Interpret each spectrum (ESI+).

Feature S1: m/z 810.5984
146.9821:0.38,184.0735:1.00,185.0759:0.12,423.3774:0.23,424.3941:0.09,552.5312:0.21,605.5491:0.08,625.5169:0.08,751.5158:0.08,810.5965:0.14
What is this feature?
Fragments: 605.5491 C39H73O4+, 424.3941 C30H50N+, 184.0735 C5H15NO4P+. Likely the lipid PC 38:4 (C46H84NO8P, [M+H]+). Retention 316 s.

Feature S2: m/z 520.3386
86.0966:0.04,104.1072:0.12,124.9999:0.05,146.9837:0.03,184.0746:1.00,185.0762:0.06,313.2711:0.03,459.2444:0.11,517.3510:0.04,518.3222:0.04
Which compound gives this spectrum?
Assigned ions: 124.9999 C2H6O4P+, 104.1072 C5H14NO+. Tentatively the lipid LPC 18:2 (C26H50NO7P, [M+H]+). Retention 209 s.

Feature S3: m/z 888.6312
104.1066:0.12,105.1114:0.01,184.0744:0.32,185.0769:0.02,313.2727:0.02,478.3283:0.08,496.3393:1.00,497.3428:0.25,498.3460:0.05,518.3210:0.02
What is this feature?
Fragments: 496.3393 C24H51NO7P+, 104.1066 C5H14NO+. C48H91NO11P+; most likely C48H90NO11P as [M+H]+. No structure assigned. Retention 214 s.
Candidates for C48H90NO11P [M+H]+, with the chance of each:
- CCCCCCCCCCCCCCCCCCCC(=O)OCC(COP(=O)([O-])OCC[N+](C)(C)C)OC(=O)CCCCCCC1C(O)CC(=O)C1C=CC(O)CCCCC 0.04
- CCCCCCCCCCCCCCCCCCCC(=O)OC(COC(=O)CCCCCCC1C(O)CC(=O)C1C=CC(O)CCCCC)COP(=O)([O-])OCC[N+](C)(C)C 0.04
- CCCCCCCCCCCCCCCC(=O)OCC(COP(=O)([O-])OCC[N+](C)(C)C)OC(=O)CCCCCCCCCCC1C(=O)CC(O)C1C=CC(O)CCCCC (in silico) 0.03
- something else 0.89

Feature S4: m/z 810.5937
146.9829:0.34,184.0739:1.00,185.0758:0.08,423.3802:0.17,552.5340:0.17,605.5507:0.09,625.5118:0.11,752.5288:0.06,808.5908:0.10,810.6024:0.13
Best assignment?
Peaks explained: 605.5507 C39H73O4+, 552.5340 C35H70NO3+, 423.3802 C27H51O3+, 184.0739 C5H15NO4P+. C46H85NO8P+; most likely C46H84NO8P as [M+H]+. No structure assigned. Likely class: Glycerophospholipids. Retention 329 s.

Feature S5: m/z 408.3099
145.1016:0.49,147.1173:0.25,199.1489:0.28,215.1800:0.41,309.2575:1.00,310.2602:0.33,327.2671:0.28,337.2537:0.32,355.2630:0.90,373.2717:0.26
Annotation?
Main product ions: 355.2630 C24H35O2+, 309.2575 C23H33+, 215.1800 C16H23+, 145.1016 C11H13+. Tentatively 12-Ketolithocholic acid, CC(CCC(=O)O)C1CCC2C3CCC4CC(O)CCC4(C)C3CC(=O)C12C (C24H38O4, [M+NH4]+). Retention 179 s.
Candidates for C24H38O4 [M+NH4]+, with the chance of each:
- 12-Ketolithocholic acid, CC(CCC(=O)O)C1CCC2C3CCC4CC(O)CCC4(C)C3CC(=O)C12C 0.56
- 7beta-Hydroxy-12-oxo-5beta-cholan-24-oic Acid, CC(CCC(=O)O)C1CCC2C3C(O)CC4CCCCC4(C)C3CC(=O)C12C 0.07
- 3a,7k-chenodeoxy-cholic-acid, CC(CCC(=O)O)C1CCC2C3C(=O)CC4CC(O)CCC4(C)C3CCC12C 0.06
- something else 0.31

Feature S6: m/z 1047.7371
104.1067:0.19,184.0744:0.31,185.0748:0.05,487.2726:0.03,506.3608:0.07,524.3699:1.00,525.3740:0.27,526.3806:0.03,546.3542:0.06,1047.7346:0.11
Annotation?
Composition C52H109N2O14P2+; not identified further. Some main peaks are unassigned, so the spectrum may be mixed. Retention 257 s.

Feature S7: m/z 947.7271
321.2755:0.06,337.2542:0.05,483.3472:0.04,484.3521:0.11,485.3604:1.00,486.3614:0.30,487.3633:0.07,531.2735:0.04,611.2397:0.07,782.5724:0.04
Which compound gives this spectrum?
Ion formula probably C58H100NaO8+. This ion alone may not settle the call. Retention 336 s.

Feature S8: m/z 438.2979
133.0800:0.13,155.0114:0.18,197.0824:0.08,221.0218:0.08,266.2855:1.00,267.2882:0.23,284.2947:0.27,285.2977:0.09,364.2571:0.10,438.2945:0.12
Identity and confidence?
Assigned ions: 284.2947 C18H38NO+, 266.2855 C18H36N+. Tentatively the lipid LPE O-16:1 (C21H44NO6P, [M+H]+). Retention 223 s.

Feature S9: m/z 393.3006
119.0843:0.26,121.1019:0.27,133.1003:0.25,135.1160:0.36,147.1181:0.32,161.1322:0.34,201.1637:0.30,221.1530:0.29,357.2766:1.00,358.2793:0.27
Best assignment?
Assigned ions: 357.2766 C24H37O2+, 161.1322 C12H17+, 147.1181 C11H15+, 135.1160 C10H15+. Tentatively Deoxycholic acid, CC(CCC(=O)O)C1CCC2C3CCC4CC(O)CCC4(C)C3CC(O)C12C or a related isomer (C24H40O4, [M+H]+). Likely class: Steroids and steroid derivatives. Retention 202 s.
Candidates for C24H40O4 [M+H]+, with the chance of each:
- Deoxycholic acid, CC(CCC(=O)O)C1CCC2C3CCC4CC(O)CCC4(C)C3CC(O)C12C 0.36
- Hyodeoxycholic acid, CC(CCC(=O)O)C1CCC2C3CC(O)C4CC(O)CCC4(C)C3CCC12C 0.11
- ChenoDeoxyCholic acid, CC(CCC(=O)O)C1CCC2C3C(O)CC4CC(O)CCC4(C)C3CCC12C 0.11
- CC(CCC(=O)O)C1CCC2C3CCC4CC(O)CCC4(C)C3C(O)CC12C 0.04
- something else 0.38

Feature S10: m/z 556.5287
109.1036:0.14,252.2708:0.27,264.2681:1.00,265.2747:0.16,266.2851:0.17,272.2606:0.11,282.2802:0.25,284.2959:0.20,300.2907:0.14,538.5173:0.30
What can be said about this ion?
Fragments: 538.5173 C34H68NO3+, 284.2959 C18H38NO+, 282.2802 C18H36NO+, 266.2851 C18H36N+, 264.2681 C18H34N+, 252.2708 C17H34N+. Tentatively the lipid Cer 34:0;O3 (C34H69NO4, [M+H]+). Retention 363 s.

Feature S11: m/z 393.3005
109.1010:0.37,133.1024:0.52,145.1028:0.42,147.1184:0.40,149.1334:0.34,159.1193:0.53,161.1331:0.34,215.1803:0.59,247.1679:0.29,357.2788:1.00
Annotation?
Fragments: 357.2788 C24H37O2+, 215.1803 C16H23+. Tentatively Deoxycholic acid, CC(CCC(=O)O)C1CCC2C3CCC4CC(O)CCC4(C)C3CC(O)C12C or a related isomer (C24H40O4, [M+H]+). Likely class: Steroids and steroid derivatives. Retention 205 s.
Candidates, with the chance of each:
- Deoxycholic acid, CC(CCC(=O)O)C1CCC2C3CCC4CC(O)CCC4(C)C3CC(O)C12C as [M+H]+ 0.21
- Isodeoxycholic acid, CC(CCC(=O)O)C1CCC2C3C(O)CC4CCCCC4(C)C3CC(O)C12C as [M+H]+ 0.14
- CC(CCC(=O)O)C1CCC(C)C2C(O)CC3CC(O)CCC3(C)C2CC(O)C1 as [M+H-H2O]+ 0.06
- Hyodeoxycholic acid, CC(CCC(=O)O)C1CCC2C3CC(O)C4CC(O)CCC4(C)C3CCC12C as [M+H]+ 0.04
- something else 0.55

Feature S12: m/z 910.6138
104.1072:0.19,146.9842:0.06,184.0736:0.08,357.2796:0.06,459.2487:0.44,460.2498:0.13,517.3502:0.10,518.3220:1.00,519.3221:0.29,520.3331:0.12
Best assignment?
Ion formula probably C48H90NNaO11P+. This ion alone may not settle the call. Retention 210 s.

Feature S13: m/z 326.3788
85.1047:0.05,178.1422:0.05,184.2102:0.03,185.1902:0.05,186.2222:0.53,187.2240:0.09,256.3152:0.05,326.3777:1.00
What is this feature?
Tentatively Didecyl-dimethylammonium, CCCCCCCCCC[N+](C)(C)CCCCCCCCCC or a related isomer (C22H48N, [M]+). A better scan would help confirm this. Retention 352 s.
Candidates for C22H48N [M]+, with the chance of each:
- Didecyl-dimethylammonium, CCCCCCCCCC[N+](C)(C)CCCCCCCCCC 0.52
- something else 0.48

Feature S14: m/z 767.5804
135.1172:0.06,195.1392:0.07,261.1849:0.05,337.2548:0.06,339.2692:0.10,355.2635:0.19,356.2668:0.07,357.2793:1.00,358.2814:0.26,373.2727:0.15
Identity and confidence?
Peaks explained: 373.2727 C24H37O3+, 357.2793 C24H37O2+, 355.2635 C24H35O2+, 339.2692 C24H35O+, 195.1392 C12H19O2+, 135.1172 C10H15+. Tentatively CC(CCC(=O)OC1CCC2(C)C(C1)CC(O)C1C2CCC2(C)C(C(C)CCC(=O)O)CCC12)C1CCC2C3C(O)CC4CC(O)CCC4(C)C3CCC12C or a related isomer (C48H78O7, [M+H]+). Likely class: Steroids and steroid derivatives. Retention 173 s.
Candidates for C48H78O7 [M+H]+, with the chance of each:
- CC(CCC(=O)OC1CCC2(C)C(CCC3C2CC(O)C2(C)C(C(C)CCC(=O)O)CCC32)C1)C1CCC2C3CCC4CC(O)CCC4(C)C3CC(O)C12C 0.10
- CC(CCC(=O)OC1CCC2(C)C(C1)CC(O)C1C2CCC2(C)C(C(C)CCC(=O)O)CCC12)C1CCC2C3C(O)CC4CC(O)CCC4(C)C3CCC12C 0.10
- CC(CCC(=O)O)C1CCC2C3C(O)CC4CC(OC(=O)CCC(C)C5CCC6C7CCC8CC(O)CCC8(C)C7CC(O)C56C)CCC4(C)C3CCC12C 0.04
- CC(CCC(=O)OC1CCC2(C)C(CCC3C2CC(O)C2(C)C(C(C)CCC(=O)O)CCC32)C1)C1CCC2C3C(O)CC4CC(O)CCC4(C)C3CCC12C 0.03
- something else 0.73

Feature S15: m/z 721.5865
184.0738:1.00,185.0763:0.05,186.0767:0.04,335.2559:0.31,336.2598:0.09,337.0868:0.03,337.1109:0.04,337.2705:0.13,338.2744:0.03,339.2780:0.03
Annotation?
Likely the lipid PC O-31:1 (C39H78NO7P, [M+NH4]+). Retention 312 s.

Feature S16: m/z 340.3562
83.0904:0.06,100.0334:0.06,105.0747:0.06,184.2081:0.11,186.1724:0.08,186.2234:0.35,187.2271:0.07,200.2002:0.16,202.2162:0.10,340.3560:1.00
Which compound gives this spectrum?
Assigned ions: 202.2162 C12H28NO+, 200.2002 C12H26NO+, 186.2234 C12H28N+. Ion formula probably C22H46NO+. Retention 213 s.

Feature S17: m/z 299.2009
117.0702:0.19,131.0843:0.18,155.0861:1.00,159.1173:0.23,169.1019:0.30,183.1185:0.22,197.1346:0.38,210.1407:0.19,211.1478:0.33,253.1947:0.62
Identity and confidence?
Fragments: 253.1947 C19H25+, 197.1346 C15H17+, 155.0861 C12H11+. C20H27O2+; most likely C20H26O2 as [M+H]+. No structure assigned. Likely class: Prenol lipids. Retention 202 s.
Candidates, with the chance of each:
- CC(C)c1ccc2c(c1)C(O)CC1C(C)(C(=O)O)CCCC21C as [M+H-H2O]+ 0.17
- CC(C)c1ccc2c(c1)CC=C1C(C)(C(=O)O)CCCC12C as [M+H]+ 0.05
- CC(C)c1ccc2c(c1)CC1OC(=O)C3(C)CCCC2(C)C13 as [M+H]+ 0.05
- something else 0.73

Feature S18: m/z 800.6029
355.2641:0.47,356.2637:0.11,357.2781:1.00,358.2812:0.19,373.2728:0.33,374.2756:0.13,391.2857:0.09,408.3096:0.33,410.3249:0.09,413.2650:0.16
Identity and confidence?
Fragment formulas: 357.2781 C24H37O2+, 355.2641 C24H35O2+. Ion formula probably C48H82NO8+. Retention 198 s.

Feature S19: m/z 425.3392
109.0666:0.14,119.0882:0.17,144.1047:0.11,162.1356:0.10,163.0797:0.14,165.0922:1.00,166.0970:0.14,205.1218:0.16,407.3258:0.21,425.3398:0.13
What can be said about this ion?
Fragments: 205.1218 C13H17O2+, 165.0922 C10H13O2+. C29H45O2+; most likely C29H44O2 as [M+H]+. No structure assigned. Likely class: Prenol lipids. Retention 275 s.
Candidates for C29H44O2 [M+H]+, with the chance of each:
- alpha-Tocotrienol, CC(C)=CCCC(C)=CCCC(C)=CCCC1(C)CCc2c(C)c(O)c(C)c(C)c2O1 0.47
- C=C(C)CCCC(C)=CCCC(C)=CCCC1(C)CCc2c(C)c(O)c(C)c(C)c2O1 0.05
- CC(=CCCC(C)=CCCC1(C)CCc2c(C)c(O)c(C)c(C)c2O1)CC=CC(C)C 0.04
- something else 0.44

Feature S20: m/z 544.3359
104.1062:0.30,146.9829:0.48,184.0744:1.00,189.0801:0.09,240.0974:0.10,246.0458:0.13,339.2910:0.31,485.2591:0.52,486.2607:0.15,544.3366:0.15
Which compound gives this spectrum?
Main product ions: 339.2910 C21H39O3+, 104.1062 C5H14NO+. Ion formula probably C28H51NO7P+. Retention 222 s.

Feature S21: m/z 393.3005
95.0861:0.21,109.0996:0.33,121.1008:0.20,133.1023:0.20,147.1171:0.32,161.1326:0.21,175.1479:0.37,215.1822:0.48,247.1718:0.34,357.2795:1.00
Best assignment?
Peaks explained: 357.2795 C24H37O2+, 175.1479 C13H19+. Tentatively Deoxycholic acid, CC(CCC(=O)O)C1CCC2C3CCC4CC(O)CCC4(C)C3CC(O)C12C or a related isomer (C24H40O4, [M+H]+). Likely class: Steroids and steroid derivatives. Retention 206 s.
Candidates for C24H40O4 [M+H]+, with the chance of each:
- Deoxycholic acid, CC(CCC(=O)O)C1CCC2C3CCC4CC(O)CCC4(C)C3CC(O)C12C 0.37
- Hyodeoxycholic acid, CC(CCC(=O)O)C1CCC2C3CC(O)C4CC(O)CCC4(C)C3CCC12C 0.11
- ChenoDeoxyCholic acid, CC(CCC(=O)O)C1CCC2C3C(O)CC4CC(O)CCC4(C)C3CCC12C 0.11
- CC(CCC(=O)O)C1CCC2C3CCC4CC(O)CCC4(C)C3C(O)CC12C 0.04
- something else 0.37

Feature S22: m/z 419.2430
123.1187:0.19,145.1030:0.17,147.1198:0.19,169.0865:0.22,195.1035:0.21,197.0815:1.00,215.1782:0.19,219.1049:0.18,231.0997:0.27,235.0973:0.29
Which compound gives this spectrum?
Composition C24H35O6+; not identified further. A better scan would help confirm this. Retention 246 s.

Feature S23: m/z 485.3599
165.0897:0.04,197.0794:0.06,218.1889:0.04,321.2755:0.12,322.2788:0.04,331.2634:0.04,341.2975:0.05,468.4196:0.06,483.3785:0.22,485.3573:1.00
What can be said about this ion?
Ion formula probably C29H50NaO4+. This ion alone may not settle the call. Retention 338 s.

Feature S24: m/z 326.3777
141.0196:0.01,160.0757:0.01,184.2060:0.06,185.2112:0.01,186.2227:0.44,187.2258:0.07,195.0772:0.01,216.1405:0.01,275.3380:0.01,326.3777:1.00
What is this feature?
Tentatively Didecyl-dimethylammonium, CCCCCCCCCC[N+](C)(C)CCCCCCCCCC or a related isomer (C22H48N, [M]+). A better scan would help confirm this. Retention 318 s.
Candidates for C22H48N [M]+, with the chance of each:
- Didecyl-dimethylammonium, CCCCCCCCCC[N+](C)(C)CCCCCCCCCC 0.52
- decyl-dimethyl-(8-methylnonyl)azanium, CCCCCCCCCC[N+](C)(C)CCCCCCCC(C)C 0.05
- something else 0.43

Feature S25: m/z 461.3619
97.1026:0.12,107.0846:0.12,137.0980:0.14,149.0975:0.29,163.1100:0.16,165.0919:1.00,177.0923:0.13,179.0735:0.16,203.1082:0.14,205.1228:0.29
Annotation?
Main product ions: 205.1228 C13H17O2+, 165.0919 C10H13O2+, 149.0975 C10H13O+. Ion formula probably C29H49O4+. Retention 275 s.
Candidates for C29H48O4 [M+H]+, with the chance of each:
- 13'-carboxy-alpha-tocopherol, Cc1c(C)c2c(c(C)c1O)CCC(C)(CCCC(C)CCCC(C)CCCC(C)C(=O)O)O2 0.40
- something else 0.60

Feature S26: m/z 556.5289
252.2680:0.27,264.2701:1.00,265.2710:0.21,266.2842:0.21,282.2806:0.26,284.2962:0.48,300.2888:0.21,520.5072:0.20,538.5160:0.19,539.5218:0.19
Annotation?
Main product ions: 284.2962 C18H38NO+, 264.2701 C18H34N+, 252.2680 C17H34N+. Tentatively the lipid Cer 34:0;O3 (C34H69NO4, [M+H]+). Retention 361 s.

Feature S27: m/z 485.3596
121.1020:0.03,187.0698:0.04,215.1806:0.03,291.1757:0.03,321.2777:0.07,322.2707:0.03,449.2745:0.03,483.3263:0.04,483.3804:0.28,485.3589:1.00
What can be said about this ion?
Ion formula probably C29H50NaO4+. This ion alone may not settle the call. Retention 340 s.

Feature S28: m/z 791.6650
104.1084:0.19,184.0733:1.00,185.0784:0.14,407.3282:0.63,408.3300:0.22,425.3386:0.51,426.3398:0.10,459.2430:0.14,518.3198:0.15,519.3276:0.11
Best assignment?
Ion formula probably C44H92N2O7P+. Retention 232 s.

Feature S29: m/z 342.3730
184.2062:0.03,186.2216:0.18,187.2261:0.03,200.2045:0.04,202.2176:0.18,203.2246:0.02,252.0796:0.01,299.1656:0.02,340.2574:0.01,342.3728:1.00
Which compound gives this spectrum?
Ion formula probably C22H48NO+. A better scan would help confirm this. Retention 199 s.

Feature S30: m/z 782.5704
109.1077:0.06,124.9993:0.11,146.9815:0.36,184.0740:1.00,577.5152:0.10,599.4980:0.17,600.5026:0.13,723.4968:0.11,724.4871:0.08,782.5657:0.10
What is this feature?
Fragment formulas: 724.4871 C40H71NO8P+, 723.4968 C41H72O8P+, 600.5026 C38H66NO4+, 184.0740 C5H15NO4P+, 124.9993 C2H6O4P+. C44H81NO8P+; most likely C44H80NO8P as [M+H]+. No structure assigned. Retention 292 s.

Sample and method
Source: Mus musculus
Instrument: impact
Run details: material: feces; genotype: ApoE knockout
Title: ApoE-Knockout Mice Hypoxia Antibiotics
Keywords: Fecal, Mouse, Hypoxia
